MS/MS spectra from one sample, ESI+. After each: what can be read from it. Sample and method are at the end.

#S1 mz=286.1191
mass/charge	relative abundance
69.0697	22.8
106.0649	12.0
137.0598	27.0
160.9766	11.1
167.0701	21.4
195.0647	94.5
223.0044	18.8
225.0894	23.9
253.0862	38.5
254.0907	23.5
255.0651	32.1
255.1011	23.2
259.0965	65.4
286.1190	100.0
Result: Small ions: 137.0598 C8H9O2+, 106.0649 C7H8N+, 69.0697 C5H9+. Candidate ion formulas, none certain: C13H21NO4P+, score 0.15. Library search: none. Eluted at 8.9 min.

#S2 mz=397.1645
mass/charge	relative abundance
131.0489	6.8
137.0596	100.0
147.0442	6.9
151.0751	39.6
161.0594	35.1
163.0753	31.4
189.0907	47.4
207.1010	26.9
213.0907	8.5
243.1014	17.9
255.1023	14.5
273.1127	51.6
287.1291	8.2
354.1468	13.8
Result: Tentative composition C23H25O6+. Another ion of the same compound would help confirm this. (p = 0.75). Eluted at 8.9 min.
Fragment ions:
131.0489 C9H7O+
137.0596 C8H9O2+
147.0442 C9H7O2+
151.0751 C9H11O2+
161.0594 C10H9O2+
163.0753 C10H11O2+
189.0907 C12H13O2+
207.1010 C12H15O3+ (loss of C11H10O3)
213.0907 C14H13O2+ (loss of C9H12O4)
243.1014 C15H15O3+ (loss of C8H10O3)
273.1127 C16H17O4+ (loss of C7H8O2)
354.1468 C21H22O5+•

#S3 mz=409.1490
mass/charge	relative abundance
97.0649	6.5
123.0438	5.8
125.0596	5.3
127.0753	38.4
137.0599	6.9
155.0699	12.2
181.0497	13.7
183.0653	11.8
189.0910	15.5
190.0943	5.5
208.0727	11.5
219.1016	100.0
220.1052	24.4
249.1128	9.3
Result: Ion C20H25O9+, likely [M+H]+ of C20H24O9; structure open. (p = 0.84). Eluted at 8.9 min.
Fragment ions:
97.0649 C6H9O+
123.0438 C7H7O2+
125.0596 C7H9O2+
127.0753 C7H11O2+
137.0599 C8H9O2+
155.0699 C8H11O3+
181.0497 C9H9O4+
183.0653 C9H11O4+
189.0910 C12H13O2+
208.0727 C11H12O4+•
219.1016 C13H15O3+ (loss of C7H10O6)
249.1128 C14H17O4+ (loss of C6H8O5)

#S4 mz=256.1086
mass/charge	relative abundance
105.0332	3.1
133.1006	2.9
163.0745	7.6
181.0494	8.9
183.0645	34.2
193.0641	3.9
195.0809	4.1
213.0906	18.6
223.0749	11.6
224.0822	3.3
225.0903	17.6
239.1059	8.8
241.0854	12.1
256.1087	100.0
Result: Small ions: 133.1006 C10H13+. Formula: undetermined. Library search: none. Eluted at 9.0 min.

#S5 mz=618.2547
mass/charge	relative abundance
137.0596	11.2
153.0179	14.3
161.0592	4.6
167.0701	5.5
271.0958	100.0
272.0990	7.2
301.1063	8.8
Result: Formula: undetermined. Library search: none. Eluted at 9.1 min.

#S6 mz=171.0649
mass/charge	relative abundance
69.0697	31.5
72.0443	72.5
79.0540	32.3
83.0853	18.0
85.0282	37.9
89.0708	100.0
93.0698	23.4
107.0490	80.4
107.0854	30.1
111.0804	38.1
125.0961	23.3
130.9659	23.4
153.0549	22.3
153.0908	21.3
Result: Ion C8H11O4+, likely [M+H]+ of C8H10O4; structure open. (p = 0.79). Eluted at 9.1 min.
Structure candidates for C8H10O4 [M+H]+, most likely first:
3,4-dihydroxyphenylglycol, OCC(O)c1ccc(O)c(O)c1, p=0.18
1,6-dihydroxy-5-methylcyclohexa-2,4-dienecarboxylic acid, CC1=CC=CC(O)(C(=O)O)C1O, p=0.04
other, p=0.78
Fragment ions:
69.0697 C5H9+ (loss of C3H2O4)
79.0540 C6H7+ (loss of C2H4O4)
83.0853 C6H11+ (loss of C2O4)
85.0282 C4H5O2+ (loss of C4H6O2)
93.0698 C7H9+ (loss of CH2O4)
107.0490 C7H7O+ (loss of CH2O2 + H2O)
153.0549 C8H9O3+ (loss of H2O)

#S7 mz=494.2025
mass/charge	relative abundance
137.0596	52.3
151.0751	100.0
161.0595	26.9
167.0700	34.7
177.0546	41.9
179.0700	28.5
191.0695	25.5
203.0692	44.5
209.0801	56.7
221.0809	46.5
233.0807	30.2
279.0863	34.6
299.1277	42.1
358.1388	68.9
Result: Small ions: 137.0596 C8H9O2+. Formula: undetermined. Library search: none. Eluted at 9.2 min.

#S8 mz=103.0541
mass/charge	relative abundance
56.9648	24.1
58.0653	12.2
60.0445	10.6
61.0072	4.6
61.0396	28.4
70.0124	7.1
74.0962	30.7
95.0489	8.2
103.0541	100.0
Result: Tentative composition C8H7+. May be an in-source fragment. Eluted at 9.3 min.

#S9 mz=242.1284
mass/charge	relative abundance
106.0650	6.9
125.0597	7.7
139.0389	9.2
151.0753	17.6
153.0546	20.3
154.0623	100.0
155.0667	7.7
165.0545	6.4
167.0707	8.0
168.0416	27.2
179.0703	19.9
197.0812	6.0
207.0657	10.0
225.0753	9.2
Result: Small ions: 167.0707 C9H11O3+, 106.0650 C7H8N+. Formula: undetermined. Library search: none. Eluted at 9.3 min.

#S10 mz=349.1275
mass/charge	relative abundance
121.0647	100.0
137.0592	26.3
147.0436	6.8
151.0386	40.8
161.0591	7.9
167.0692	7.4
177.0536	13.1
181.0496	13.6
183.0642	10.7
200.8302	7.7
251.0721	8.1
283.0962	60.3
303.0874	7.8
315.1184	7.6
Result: Tentative composition C18H21O7+. (p = 0.64). Eluted at 9.3 min.
Structure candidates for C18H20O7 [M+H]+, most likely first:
4'-Methoxyisoagarotetrol, COc1ccc(CCc2cc(=O)c3c(o2)C(O)C(O)C(O)C3O)cc1, p=0.17
other, p=0.83
Fragment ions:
121.0647 C8H9O+
137.0592 C8H9O2+
147.0436 C9H7O2+
151.0386 C8H7O3+ (loss of C10H14O4)
161.0591 C10H9O2+ (loss of C8H12O5)
167.0692 C9H11O3+ (loss of C9H10O4)
177.0536 C10H9O3+ (loss of C8H12O4)
181.0496 C9H9O4+ (loss of C9H12O3)
183.0642 C9H11O4+ (loss of C9H10O3)
283.0962 C17H15O4+ (loss of CH6O3)

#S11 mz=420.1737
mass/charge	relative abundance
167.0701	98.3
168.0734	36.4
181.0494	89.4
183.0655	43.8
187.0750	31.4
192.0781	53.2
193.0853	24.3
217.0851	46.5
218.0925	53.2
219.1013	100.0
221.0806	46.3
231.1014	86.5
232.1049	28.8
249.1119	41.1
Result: Candidate ion formulas, none certain: C18H27N3NaO7+, score 0.21. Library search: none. Eluted at 9.4 min.

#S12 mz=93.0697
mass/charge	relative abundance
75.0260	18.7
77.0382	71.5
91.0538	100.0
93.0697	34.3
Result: Tentative composition C7H9+. Eluted at 9.4 min.

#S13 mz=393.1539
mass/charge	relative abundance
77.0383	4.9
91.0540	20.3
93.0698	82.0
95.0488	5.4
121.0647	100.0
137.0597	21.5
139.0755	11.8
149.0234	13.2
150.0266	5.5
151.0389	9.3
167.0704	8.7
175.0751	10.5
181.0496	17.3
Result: Ion C20H25O8+, likely [M+H]+ of C20H24O8; structure open. (p = 0.74). Eluted at 9.4 min.
Fragment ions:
77.0383 C6H5+
91.0540 C7H7+
93.0698 C7H9+
95.0488 C6H7O+
121.0647 C8H9O+
137.0597 C8H9O2+
139.0755 C8H11O2+
149.0234 C8H5O3+
151.0389 C8H7O3+
167.0704 C9H11O3+
175.0751 C11H11O2+
181.0496 C9H9O4+

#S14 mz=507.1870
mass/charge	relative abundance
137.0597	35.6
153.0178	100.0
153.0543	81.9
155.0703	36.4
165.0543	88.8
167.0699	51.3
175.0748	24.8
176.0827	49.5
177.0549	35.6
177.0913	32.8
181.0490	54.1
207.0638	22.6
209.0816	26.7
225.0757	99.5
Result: Small ions: 155.0703 C8H11O3+, 153.0543 C8H9O3+, 137.0597 C8H9O2+. Candidate ion formulas, none certain: C26H27N4O7+, score 0.13. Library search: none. Eluted at 9.4 min.

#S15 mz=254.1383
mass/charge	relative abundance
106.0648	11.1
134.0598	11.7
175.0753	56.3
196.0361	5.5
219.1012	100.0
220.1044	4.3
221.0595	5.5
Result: Ion C13H20NO4+, likely [M+NH4]+ of C13H16O4; structure open. (p = 0.90). Eluted at 9.6 min.
Fragment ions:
175.0753 C11H11O2+ (loss of C2H9NO2)
219.1012 C13H15O3+ (loss of H2O + NH3)

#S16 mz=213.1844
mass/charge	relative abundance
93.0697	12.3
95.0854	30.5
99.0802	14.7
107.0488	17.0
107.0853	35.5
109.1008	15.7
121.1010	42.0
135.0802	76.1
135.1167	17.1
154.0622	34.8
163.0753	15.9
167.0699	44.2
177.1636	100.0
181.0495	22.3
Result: Ion C13H25O2+, likely [M+H]+ of C13H24O2; structure open. Eluted at 9.6 min.

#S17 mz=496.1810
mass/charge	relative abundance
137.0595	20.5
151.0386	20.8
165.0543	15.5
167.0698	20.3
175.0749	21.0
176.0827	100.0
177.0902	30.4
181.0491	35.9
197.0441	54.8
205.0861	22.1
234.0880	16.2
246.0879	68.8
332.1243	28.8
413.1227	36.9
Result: Ion C23H30NO11+, likely [M+NH4]+ of C23H26O11; structure open. (p = 0.85). Eluted at 9.6 min.
Fragment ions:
137.0595 C8H9O2+
151.0386 C8H7O3+
165.0543 C9H9O3+
167.0698 C9H11O3+
175.0749 C11H11O2+
176.0827 C11H12O2+•
177.0902 C11H13O2+
181.0491 C9H9O4+
197.0441 C9H9O5+
205.0861 C12H13O3+
234.0880 C13H14O4+•
246.0879 C14H14O4+•
332.1243 C18H20O6+•
413.1227 C22H21O8+ (loss of CH9NO3)

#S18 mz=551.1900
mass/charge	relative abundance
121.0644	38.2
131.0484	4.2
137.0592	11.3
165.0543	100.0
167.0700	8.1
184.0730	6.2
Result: Tentative composition C30H31O10+. (p = 0.50). Eluted at 9.7 min.
Fragment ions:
121.0644 C8H9O+
131.0484 C9H7O+
137.0592 C8H9O2+
165.0543 C9H9O3+
167.0700 C9H11O3+

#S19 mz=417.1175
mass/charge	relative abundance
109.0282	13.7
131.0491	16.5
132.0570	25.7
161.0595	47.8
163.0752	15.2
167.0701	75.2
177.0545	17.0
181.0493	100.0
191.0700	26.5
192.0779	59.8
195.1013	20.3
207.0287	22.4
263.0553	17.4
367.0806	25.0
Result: Tentatively Cleomiscosin C, COc1cc(C2Oc3c(OC)cc4ccc(=O)oc4c3OC2CO)cc(OC)c1O or a related isomer (C21H20O9, [M+H]+). (p = 0.52). Eluted at 9.7 min.
Structure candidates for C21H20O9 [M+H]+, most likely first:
Cleomiscosin C, COc1cc(C2Oc3c(OC)cc4ccc(=O)oc4c3OC2CO)cc(OC)c1O, p=0.15
Aleuritin, COc1cc(C2Oc3c(OC)cc4oc(=O)ccc4c3OC2CO)cc(OC)c1O, p=0.04
Clemiscosin D, COc1cc(C2Oc3c(c(OC)cc4ccc(=O)oc34)OC2CO)cc(OC)c1O, p=0.04
other, p=0.77
Fragment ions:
109.0282 C6H5O2+
131.0491 C9H7O+
132.0570 C9H8O+•
161.0595 C10H9O2+
163.0752 C10H11O2+
167.0701 C9H11O3+
177.0545 C10H9O3+
181.0493 C9H9O4+
191.0700 C11H11O3+
192.0779 C11H12O3+•
195.1013 C11H15O3+
207.0287 C10H7O5+
263.0553 C13H11O6+ (loss of C8H10O3)
367.0806 C20H15O7+ (loss of CH6O2)

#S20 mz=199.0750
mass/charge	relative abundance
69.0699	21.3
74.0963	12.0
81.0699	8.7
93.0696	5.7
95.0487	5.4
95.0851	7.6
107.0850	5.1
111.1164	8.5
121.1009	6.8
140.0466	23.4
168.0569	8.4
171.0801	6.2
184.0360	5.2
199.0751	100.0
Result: Tentative composition C13H11O2+. Eluted at 9.7 min.

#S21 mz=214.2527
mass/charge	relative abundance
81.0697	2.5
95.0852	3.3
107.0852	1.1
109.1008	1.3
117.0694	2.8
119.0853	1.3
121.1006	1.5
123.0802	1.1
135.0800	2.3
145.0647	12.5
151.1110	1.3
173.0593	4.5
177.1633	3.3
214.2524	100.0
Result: The ion is C14H32N+. This scan alone may not settle the call. Eluted at 9.7 min.

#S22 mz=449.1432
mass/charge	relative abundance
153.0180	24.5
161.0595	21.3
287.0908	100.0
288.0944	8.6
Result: [M+H]+ of C22H24O10; probably Isosakuranin, COc1ccc(C2CC(=O)c3c(O)cc(OC4OC(CO)C(O)C(O)C4O)cc3O2)cc1 or a near isomer. Likely class: Flavonoids. (p = 0.90). Eluted at 9.8 min.
Structure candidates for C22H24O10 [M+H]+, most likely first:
Isosakuranin, COc1ccc(C2CC(=O)c3c(O)cc(OC4OC(CO)C(O)C(O)C4O)cc3O2)cc1, p=0.10
other, p=0.90
Fragment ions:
153.0180 C7H5O4+
161.0595 C10H9O2+
287.0908 C16H15O5+ (loss of C6H10O5)

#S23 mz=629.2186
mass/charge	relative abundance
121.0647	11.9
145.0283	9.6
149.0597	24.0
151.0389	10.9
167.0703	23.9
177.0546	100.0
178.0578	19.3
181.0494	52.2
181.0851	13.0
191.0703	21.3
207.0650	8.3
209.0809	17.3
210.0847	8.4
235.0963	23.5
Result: Tentative composition C32H37O13+. (p = 0.76). Eluted at 9.8 min.
Fragment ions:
121.0647 C8H9O+
145.0283 C9H5O2+
149.0597 C9H9O2+
151.0389 C8H7O3+
167.0703 C9H11O3+
177.0546 C10H9O3+
181.0494 C9H9O4+
181.0851 C10H13O3+
191.0703 C11H11O3+
207.0650 C11H11O4+
209.0809 C11H13O4+
235.0963 C13H15O4+

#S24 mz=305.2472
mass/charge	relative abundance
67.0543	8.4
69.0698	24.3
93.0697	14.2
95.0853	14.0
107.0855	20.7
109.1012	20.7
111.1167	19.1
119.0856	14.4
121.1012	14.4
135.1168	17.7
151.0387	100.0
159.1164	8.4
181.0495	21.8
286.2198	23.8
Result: Ion C20H33O2+, likely [M+H]+ of C20H32O2; structure open. (p = 0.78). Eluted at 9.8 min.
Fragment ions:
67.0543 C5H7+
69.0698 C5H9+
93.0697 C7H9+
95.0853 C7H11+
107.0855 C8H11+ (loss of C12H22O2)
109.1012 C8H13+ (loss of C12H20O2)
111.1167 C8H15+ (loss of C12H18O2)
119.0856 C9H11+ (loss of C11H22O2)
121.1012 C9H13+ (loss of C11H20O2)
135.1168 C10H15+ (loss of C10H18O2)
159.1164 C12H15+ (loss of C8H18O2)

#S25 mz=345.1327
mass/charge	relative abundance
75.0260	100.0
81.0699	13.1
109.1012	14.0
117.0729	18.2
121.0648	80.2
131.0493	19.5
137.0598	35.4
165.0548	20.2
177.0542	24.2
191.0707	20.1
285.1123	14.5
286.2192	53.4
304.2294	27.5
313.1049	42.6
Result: Ion C19H21O6+, likely [M+H]+ of C19H20O6; structure open. (p = 0.79). Eluted at 9.9 min.
Fragment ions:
81.0699 C6H9+
109.1012 C8H13+
121.0648 C8H9O+
131.0493 C9H7O+
137.0598 C8H9O2+
165.0548 C9H9O3+ (loss of C10H12O3)
177.0542 C10H9O3+ (loss of C9H12O3)
191.0707 C11H11O3+ (loss of C8H10O3)
285.1123 C17H17O4+ (loss of C2H4O2)

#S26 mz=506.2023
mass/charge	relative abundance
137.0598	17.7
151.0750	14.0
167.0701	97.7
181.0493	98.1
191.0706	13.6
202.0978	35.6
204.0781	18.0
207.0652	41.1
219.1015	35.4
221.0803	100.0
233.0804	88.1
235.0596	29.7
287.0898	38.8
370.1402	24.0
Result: Reads as calcium adduct ion (CaC16H39N4O9Cl+). (p = 0.53). Eluted at 9.9 min.

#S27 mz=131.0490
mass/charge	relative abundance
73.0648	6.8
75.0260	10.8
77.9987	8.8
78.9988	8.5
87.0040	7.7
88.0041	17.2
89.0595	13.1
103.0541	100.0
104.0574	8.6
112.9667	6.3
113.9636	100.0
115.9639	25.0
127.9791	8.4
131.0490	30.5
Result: The ion is C9H7O+. This scan alone may not settle the call. Much of the strong signal is not assigned to this ion. Eluted at 10.0 min.

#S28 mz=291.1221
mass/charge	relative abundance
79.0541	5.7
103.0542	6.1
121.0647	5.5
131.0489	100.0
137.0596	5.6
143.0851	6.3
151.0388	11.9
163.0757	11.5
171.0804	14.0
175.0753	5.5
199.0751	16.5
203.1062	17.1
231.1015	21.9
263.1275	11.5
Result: Tentative composition C16H19O5+. (p = 0.81). Eluted at 10.1 min.
Fragment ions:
79.0541 C6H7+
103.0542 C8H7+ (loss of C8H12O5)
121.0647 C8H9O+ (loss of C8H10O4)
131.0489 C9H7O+ (loss of C7H12O4)
137.0596 C8H9O2+ (loss of C8H10O3)
143.0851 C11H11+ (loss of C5H8O5)
151.0388 C8H7O3+ (loss of C8H12O2)
163.0757 C10H11O2+ (loss of C6H8O3)
171.0804 C12H11O+ (loss of C4H8O4)
175.0753 C11H11O2+ (loss of C5H8O3)
199.0751 C13H11O2+ (loss of C3H8O3)
203.1062 C13H15O2+ (loss of C3H4O3)
231.1015 C14H15O3+ (loss of C2H4O2)
263.1275 C15H19O4+ (loss of CO)

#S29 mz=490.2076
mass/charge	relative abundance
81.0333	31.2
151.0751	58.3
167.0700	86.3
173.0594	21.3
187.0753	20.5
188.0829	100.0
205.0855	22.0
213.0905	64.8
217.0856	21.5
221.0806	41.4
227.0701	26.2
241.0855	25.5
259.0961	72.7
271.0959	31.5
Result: Reads as calcium adduct ion (CaC16H39N4O8Cl+). (p = 0.55). Eluted at 10.1 min.

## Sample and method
The study covers: Bacteria, Fungi
MS platform: Q Exactive Plus
Material: wood shavings extract
Extract: 50% methanol soak
Method: reverse phase LC-MS/MS, Q Exactive Plus
Project: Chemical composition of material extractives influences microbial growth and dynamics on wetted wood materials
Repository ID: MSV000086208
